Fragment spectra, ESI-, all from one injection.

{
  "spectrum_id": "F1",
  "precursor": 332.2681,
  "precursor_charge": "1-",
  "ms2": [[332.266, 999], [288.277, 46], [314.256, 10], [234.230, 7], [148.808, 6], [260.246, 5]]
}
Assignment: Composition C22H35O2-; not identified further. The selected precursor is its M+1 isotope peak. Retention time: 677 s. Energy setting: 35.

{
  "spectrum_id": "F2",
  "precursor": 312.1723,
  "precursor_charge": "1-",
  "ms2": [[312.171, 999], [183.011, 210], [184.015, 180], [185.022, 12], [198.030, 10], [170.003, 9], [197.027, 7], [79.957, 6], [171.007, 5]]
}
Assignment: C17H27O3S-; most likely C17H28O3S as [M-H]-. No structure assigned. The selected precursor is its M+1 isotope peak. Confidence 0.93. Retention time: 683 s. Energy setting: 35.

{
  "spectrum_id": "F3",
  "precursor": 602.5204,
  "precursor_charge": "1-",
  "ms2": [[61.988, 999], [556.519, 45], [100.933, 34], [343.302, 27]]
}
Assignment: Formula candidates: C35H72NO4S- (58% of fragment height). Retention time: 684 s. Energy setting: 35.

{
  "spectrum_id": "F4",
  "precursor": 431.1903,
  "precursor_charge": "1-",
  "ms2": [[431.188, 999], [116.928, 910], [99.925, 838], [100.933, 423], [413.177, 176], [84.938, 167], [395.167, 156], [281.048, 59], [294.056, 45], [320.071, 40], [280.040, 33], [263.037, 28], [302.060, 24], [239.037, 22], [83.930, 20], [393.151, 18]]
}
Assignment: Precursor loses H2O to 413.177, 2 H2O to 395.167. Retention time: 677 s. Energy setting: 35.

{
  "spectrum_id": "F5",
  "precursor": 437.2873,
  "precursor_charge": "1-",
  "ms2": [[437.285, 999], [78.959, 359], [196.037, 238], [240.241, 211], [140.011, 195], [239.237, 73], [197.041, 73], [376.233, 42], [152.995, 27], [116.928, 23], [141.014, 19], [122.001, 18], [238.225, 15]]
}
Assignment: Composition C21H43NO6P-; not identified further. The selected precursor is its M+1 isotope peak. Confidence 0.98. Retention time: 683 s. Energy setting: 35.

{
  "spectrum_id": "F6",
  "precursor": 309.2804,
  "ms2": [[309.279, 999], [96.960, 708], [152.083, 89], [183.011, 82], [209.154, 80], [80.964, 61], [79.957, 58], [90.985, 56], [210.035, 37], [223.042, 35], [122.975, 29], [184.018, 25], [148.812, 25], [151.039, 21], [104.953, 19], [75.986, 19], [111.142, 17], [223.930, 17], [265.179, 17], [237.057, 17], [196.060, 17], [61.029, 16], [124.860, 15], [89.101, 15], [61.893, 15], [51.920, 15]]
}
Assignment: Ion formula probably C20H37O2-. Retention time: 684 s. Energy setting: 35.

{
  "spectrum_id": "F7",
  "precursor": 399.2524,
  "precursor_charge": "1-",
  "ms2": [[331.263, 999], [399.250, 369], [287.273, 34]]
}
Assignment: C23H36NaO4-; most likely C22H36O2 as [M-H+HCOONa]-. No structure assigned. This ion alone may not settle the call. Confidence 0.84. Retention time: 680 s. Energy setting: 35.
Peaks:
m/z 331.263 C22H35O2-
m/z 399.250 C23H36NaO4- (precursor)

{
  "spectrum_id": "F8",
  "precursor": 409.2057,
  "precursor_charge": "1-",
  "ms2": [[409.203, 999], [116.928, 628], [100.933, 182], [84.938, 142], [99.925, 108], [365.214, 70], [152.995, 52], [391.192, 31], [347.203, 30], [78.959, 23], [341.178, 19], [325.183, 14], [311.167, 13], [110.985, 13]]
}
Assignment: Ion formula probably C22H33O5S-. This ion alone may not settle the call. Some main peaks are unassigned, so the spectrum may be mixed. Retention time: 684 s. Energy setting: 35.

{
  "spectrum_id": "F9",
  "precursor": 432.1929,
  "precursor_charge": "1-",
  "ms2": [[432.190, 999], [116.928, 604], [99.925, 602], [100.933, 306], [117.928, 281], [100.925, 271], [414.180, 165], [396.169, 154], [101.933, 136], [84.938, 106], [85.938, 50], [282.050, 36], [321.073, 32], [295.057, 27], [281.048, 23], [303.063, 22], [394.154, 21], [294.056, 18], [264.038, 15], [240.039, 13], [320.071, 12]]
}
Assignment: Precursor loses H2O to 414.180, 2 H2O to 396.169. Retention time: 678 s. Energy setting: 35.

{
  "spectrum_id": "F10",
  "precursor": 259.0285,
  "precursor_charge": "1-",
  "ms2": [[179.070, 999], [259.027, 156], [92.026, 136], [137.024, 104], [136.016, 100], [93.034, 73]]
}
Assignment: [M-H]- of C10H12O6S, probably propyl 4-hydroxybenzoate sulfate, CCCOC(=O)c1ccc(OS(=O)(=O)O)cc1. Confidence 0.76. Retention time: 677 s. Energy setting: 35.
Chance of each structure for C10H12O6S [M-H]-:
0.76 propyl 4-hydroxybenzoate sulfate, CCCOC(=O)c1ccc(OS(=O)(=O)O)cc1
0.24 other
Peaks:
m/z 92.026 C6H4O-•
m/z 93.034 C6H5O-
m/z 136.016 C7H4O3-•
m/z 137.024 C7H5O3-
m/z 179.070 C10H11O3-
m/z 259.027 C10H11O6S- (precursor)

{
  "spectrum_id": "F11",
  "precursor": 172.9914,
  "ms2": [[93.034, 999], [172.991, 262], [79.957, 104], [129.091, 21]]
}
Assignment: Tentatively Phenylsulfate, O=S(=O)(O)Oc1ccccc1 or a related isomer (C6H6O4S, [M-H]-). Class: Organic sulfuric acids and derivatives. Confidence 0.64. Retention time: 679 s. Energy setting: 35.
Chance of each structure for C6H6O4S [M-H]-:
0.45 Phenylsulfate, O=S(=O)(O)Oc1ccccc1
0.55 other
Peaks:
m/z 93.034 C6H5O-
m/z 172.991 C6H5O4S- (precursor)

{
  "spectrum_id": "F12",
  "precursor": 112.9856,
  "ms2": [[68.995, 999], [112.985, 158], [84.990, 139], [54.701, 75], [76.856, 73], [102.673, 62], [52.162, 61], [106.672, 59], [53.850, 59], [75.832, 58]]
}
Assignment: [M-H]- of C2HF3O2, probably Trifluoroacetic acid, O=C(O)C(F)(F)F. Confidence 0.81. Retention time: 681 s. Energy setting: 35.
Chance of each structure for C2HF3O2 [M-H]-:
0.81 Trifluoroacetic acid, O=C(O)C(F)(F)F
0.19 other
Peaks:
m/z 68.995 CF3-
m/z 84.990 CF3O-
m/z 112.985 C2F3O2- (precursor)

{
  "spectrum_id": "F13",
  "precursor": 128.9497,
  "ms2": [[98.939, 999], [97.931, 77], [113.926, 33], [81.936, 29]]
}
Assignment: Likely inorganic or metal-containing ion. Confidence 0.80. Retention time: 679 s. Energy setting: 35.

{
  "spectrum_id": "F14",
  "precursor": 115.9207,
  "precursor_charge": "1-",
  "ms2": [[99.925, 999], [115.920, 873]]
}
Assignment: Likely inorganic or metal-containing ion. This scan alone may not settle the call. Confidence 0.78. Retention time: 679 s. Energy setting: 35.

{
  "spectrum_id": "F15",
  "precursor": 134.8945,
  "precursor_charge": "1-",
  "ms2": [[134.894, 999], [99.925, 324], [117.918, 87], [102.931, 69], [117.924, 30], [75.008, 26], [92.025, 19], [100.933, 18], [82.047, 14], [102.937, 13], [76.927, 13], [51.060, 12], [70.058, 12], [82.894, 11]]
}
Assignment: Likely inorganic or metal-containing ion. Confidence 0.80. Retention time: 677 s. Energy setting: 35.

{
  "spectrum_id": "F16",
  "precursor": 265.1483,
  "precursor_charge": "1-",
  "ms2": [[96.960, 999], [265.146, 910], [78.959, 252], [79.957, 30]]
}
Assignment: Likely Dodecyl sulfate, CCCCCCCCCCCCOS(=O)(=O)O or a close isomer (C12H26O4S, [M-H]-). Confidence 0.89. Retention time: 682 s. Energy setting: 35.
Chance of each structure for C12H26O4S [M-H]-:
0.89 Dodecyl sulfate, CCCCCCCCCCCCOS(=O)(=O)O
0.11 other
Peaks:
m/z 96.960 HO4S-
m/z 265.146 C12H25O4S- (precursor)

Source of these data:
Organism: Homo sapiens
MS platform: Thermo Fusion Tribrid Orbitrap
Treatment: before FMT-AID
Clinical group: ulcerative colitis
Material: colon biopsy
Sample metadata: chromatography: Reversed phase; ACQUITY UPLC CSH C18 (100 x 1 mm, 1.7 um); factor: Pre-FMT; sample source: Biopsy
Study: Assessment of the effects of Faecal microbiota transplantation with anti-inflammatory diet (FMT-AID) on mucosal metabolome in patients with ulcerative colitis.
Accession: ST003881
